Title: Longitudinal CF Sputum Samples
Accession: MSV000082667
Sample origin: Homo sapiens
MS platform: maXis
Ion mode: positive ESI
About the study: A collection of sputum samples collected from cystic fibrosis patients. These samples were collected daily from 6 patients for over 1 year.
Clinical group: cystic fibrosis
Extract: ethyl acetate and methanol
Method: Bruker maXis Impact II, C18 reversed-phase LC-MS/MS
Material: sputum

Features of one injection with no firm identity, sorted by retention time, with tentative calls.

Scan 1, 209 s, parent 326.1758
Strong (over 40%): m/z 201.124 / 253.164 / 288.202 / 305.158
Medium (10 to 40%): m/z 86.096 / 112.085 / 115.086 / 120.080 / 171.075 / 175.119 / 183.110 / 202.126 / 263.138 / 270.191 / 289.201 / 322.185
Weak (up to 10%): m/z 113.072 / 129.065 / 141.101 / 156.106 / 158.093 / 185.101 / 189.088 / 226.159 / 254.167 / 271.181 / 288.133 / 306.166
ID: Fragments with one fitting formula: 120.080 C8H10N+, 86.096 C5H12N+. Formula: undetermined. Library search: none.

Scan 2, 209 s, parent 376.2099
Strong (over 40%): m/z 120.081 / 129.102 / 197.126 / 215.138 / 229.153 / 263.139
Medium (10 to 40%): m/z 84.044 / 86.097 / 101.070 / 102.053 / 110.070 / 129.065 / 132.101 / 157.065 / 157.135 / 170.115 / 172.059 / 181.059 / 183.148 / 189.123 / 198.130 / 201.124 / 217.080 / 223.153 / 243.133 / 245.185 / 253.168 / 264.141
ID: Fragments with one fitting formula: 129.102 C6H13N2O+, 120.081 C8H10N+, 110.070 C5H8N3+, 84.044 C4H6NO+. Formula: undetermined. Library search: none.

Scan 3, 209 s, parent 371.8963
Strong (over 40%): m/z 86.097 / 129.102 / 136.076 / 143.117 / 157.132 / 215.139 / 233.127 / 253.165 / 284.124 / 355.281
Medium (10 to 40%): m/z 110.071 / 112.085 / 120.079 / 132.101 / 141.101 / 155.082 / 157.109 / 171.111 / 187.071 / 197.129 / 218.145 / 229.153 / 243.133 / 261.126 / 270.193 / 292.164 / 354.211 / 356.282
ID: Fragments with one fitting formula: 143.117 C7H15N2O+, 136.076 C8H10NO+, 129.102 C6H13N2O+, 110.071 C5H8N3+, 86.097 C5H12N+. Formula: undetermined. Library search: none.

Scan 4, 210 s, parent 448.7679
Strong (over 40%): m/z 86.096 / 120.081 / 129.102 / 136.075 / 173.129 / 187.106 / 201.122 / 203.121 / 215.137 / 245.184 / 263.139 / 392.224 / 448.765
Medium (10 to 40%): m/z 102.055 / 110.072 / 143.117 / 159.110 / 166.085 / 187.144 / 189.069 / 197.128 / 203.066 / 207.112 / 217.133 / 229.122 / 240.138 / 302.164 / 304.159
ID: Fragments with one fitting formula: 143.117 C7H15N2O+, 136.075 C8H10NO+, 129.102 C6H13N2O+, 120.081 C8H10N+, 102.055 C4H8NO2+, 86.096 C5H12N+. Formula: undetermined. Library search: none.

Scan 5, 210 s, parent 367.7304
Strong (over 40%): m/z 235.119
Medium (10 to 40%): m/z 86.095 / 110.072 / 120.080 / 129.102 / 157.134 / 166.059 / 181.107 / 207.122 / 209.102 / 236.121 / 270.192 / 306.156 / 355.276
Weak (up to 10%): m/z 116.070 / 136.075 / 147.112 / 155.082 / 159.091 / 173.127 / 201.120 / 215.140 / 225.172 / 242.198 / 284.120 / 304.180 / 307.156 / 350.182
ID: Fragments with one fitting formula: 159.091 C10H11N2+, 147.112 C6H15N2O2+, 136.075 C8H10NO+, 129.102 C6H13N2O+, 120.080 C8H10N+, 116.070 C5H10NO2+. Formula: undetermined. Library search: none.

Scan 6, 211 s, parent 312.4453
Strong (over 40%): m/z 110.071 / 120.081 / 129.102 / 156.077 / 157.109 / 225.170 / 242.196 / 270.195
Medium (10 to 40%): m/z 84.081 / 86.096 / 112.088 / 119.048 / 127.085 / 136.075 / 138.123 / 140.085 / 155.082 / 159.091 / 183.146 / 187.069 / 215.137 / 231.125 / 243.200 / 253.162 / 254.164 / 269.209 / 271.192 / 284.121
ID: Fragments with one fitting formula: 110.071 C5H8N3+, 86.096 C5H12N+, 84.081 C5H10N+. Formula: undetermined. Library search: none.

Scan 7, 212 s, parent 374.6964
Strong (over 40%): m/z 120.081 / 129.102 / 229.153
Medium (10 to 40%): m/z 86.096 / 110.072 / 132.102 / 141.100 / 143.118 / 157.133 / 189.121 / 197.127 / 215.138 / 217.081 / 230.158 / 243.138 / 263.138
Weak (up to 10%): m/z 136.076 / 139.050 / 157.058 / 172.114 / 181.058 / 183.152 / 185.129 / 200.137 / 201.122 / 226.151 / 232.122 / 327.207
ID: Fragments with one fitting formula: 157.133 C8H17N2O+, 143.118 C7H15N2O+, 132.102 C6H14NO2+, 129.102 C6H13N2O+, 120.081 C8H10N+, 86.096 C5H12N+. Formula: undetermined. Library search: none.

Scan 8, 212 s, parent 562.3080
Strong (over 40%): m/z 171.075 / 201.123 [C9H17N2O3+] / 300.118 [C12H18N3O6+] / 318.129 [C12H20N3O7+]
Medium (10 to 40%): m/z 86.094 / 102.056 / 120.082 / 129.100 / 132.101 [C6H14NO2+] / 136.075 [C8H10NO+] / 161.091 [C6H13N2O3+] / 173.090 / 173.129 / 185.090 [C6H11N5O2+•] / 189.088 [C10H11N3O+•] / 197.127 [C8H15N5O+•] / 213.087 [C9H13N2O4+] / 215.139 [C10H19N2O3+] / 217.081 [C8H13N2O5+] / 217.132 [C11H15N5+•] / 229.115 / 229.152 / 243.130 [C6H19N4O6+] / 245.128 [C14H17N2O2+] / 245.185 [C12H25N2O3+] / 301.122 / 316.109 [C7H18N5O9+] / 415.256
ID: Ion formula probably C24H44N5O10+.

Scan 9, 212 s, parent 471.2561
Strong (over 40%): m/z 86.096 [C5H12N+] / 136.075 [C8H10NO+] / 201.121 / 215.140 / 229.118 / 229.154 [C11H21N2O3+] / 243.133 [C11H19N2O4+]
Medium (10 to 40%): m/z 120.080 [C8H10N+] / 129.101 [C6H13N2O+] / 159.091 [C10H11N2+] / 165.053 [C7H7N3O2+•] / 170.059 [C11H8NO+] / 171.112 [C8H15N2O2+] / 183.111 [C7H13N5O+•] / 197.126 [C8H15N5O+•] / 199.180 [C11H23N2O+] / 200.139 [C9H18N3O2+] / 225.121 [C9H15N5O2+•] / 228.132 [C8H16N6O2+•] / 231.111 [C11H13N5O+•] / 231.169 / 242.149 [C11H20N3O3+] / 245.185 [C12H25N2O3+] / 246.136 [C14H18N2O2+•] / 366.172 / 389.725 / 390.230 / 398.724
ID: Ion formula probably C20H35N6O7+. This spectrum alone may not be enough to confirm it.

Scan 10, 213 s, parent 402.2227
Strong (over 40%): m/z 86.097 [C5H12N+] / 173.128 [C8H17N2O2+]
Medium (10 to 40%): m/z 110.071 [C5H8N3+] / 115.085 / 116.069 / 120.080 [C8H10N+] / 128.107 [C7H14NO+] / 129.104 / 132.101 [C6H14NO2+] / 136.074 / 143.118 [C7H15N2O+] / 174.132 / 175.104 / 185.103 / 187.146 / 199.180 [C11H23N2O+] / 201.122 [C9H17N2O3+] / 203.104 [C11H13N3O+•] / 212.139 [C10H18N3O2+] / 215.139 [C10H19N2O3+] / 217.135 / 229.154 [C11H21N2O3+] / 237.134 / 254.161 / 270.178 / 272.157 / 288.198 / 373.234
ID: Ion formula probably C18H32N3O7+. This scan alone may not settle the call.

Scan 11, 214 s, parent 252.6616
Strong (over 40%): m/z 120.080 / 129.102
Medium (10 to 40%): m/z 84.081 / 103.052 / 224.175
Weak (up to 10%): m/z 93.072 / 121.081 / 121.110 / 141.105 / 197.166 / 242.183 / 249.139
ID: Formula: undetermined. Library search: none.

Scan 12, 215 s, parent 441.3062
Strong (over 40%): m/z 215.138 [C10H19N2O3+]
Medium (10 to 40%): m/z 86.097 [C5H12N+] / 110.070 / 120.081 [C8H10N+]
Weak (up to 10%): m/z 102.055 [C4H8NO2+] / 129.104 / 136.074 / 183.150 [C10H19N2O+] / 187.146 / 199.180 [C11H23N2O+] / 216.140 / 227.112 / 229.154 [C11H21N2O3+]
ID: Ion C22H41N4O5+, likely [M+H]+ of C22H40N4O5; structure open. This scan alone may not settle the call.

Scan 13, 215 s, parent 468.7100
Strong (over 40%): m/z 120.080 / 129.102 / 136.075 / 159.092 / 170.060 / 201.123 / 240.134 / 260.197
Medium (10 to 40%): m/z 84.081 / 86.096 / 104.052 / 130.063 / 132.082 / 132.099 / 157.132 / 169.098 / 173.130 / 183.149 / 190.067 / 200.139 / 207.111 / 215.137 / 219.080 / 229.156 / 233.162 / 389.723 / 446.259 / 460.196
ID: Fragments with one fitting formula: 159.092 C10H11N2+, 129.102 C6H13N2O+, 120.080 C8H10N+, 86.096 C5H12N+, 84.081 C5H10N+. Formula: undetermined. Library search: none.

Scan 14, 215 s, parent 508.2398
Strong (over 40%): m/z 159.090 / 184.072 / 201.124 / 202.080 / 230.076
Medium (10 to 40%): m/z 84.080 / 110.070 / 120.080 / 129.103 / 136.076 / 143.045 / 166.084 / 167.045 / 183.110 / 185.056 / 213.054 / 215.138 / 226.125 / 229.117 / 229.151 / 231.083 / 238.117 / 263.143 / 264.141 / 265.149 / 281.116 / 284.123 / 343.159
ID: Fragments with one fitting formula: 143.045 C5H7N2O3+, 136.076 C8H10NO+, 84.080 C5H10N+. Formula: undetermined. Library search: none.

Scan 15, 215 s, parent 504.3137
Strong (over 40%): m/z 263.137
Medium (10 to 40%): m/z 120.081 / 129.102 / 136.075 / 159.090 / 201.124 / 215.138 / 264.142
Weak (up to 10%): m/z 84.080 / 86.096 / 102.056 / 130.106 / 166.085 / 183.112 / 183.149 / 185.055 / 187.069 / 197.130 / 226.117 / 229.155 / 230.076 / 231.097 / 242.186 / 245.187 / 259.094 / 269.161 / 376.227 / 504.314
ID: Fragments with one fitting formula: 129.102 C6H13N2O+, 120.081 C8H10N+, 86.096 C5H12N+, 84.080 C5H10N+. Formula: undetermined. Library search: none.

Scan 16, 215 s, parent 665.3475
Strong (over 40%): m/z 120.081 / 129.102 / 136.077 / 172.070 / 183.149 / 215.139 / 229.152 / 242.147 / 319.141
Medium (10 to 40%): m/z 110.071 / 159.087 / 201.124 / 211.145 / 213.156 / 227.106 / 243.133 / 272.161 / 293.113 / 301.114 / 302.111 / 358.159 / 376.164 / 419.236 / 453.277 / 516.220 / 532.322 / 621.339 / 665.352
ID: Fragments with one fitting formula: 129.102 C6H13N2O+, 120.081 C8H10N+, 110.071 C5H8N3+. Formula: undetermined. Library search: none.

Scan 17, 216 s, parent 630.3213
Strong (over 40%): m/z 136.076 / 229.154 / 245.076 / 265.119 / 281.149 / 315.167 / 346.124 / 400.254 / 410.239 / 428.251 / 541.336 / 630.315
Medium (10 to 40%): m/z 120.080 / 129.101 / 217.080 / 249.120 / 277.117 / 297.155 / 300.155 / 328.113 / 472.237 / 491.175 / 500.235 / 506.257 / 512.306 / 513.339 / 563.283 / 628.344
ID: Fragments with one fitting formula: 136.076 C8H10NO+, 120.080 C8H10N+. Formula: undetermined. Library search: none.

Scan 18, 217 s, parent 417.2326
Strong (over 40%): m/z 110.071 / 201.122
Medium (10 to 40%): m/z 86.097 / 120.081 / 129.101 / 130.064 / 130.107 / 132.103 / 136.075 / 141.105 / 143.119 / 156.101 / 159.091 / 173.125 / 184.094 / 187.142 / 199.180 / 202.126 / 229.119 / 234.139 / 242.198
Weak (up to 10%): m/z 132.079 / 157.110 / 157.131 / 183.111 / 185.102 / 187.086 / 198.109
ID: Fragments with one fitting formula: 159.091 C10H11N2+, 136.075 C8H10NO+, 110.071 C5H8N3+. Formula: undetermined. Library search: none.

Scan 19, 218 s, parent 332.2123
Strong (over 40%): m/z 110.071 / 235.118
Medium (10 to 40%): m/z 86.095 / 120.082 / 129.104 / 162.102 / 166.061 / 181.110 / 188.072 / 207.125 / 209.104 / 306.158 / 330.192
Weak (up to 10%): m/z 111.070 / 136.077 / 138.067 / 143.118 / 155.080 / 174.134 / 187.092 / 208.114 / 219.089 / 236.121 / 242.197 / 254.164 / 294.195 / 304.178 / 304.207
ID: Fragments with one fitting formula: 143.118 C7H15N2O+, 110.071 C5H8N3+. Formula: undetermined. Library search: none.
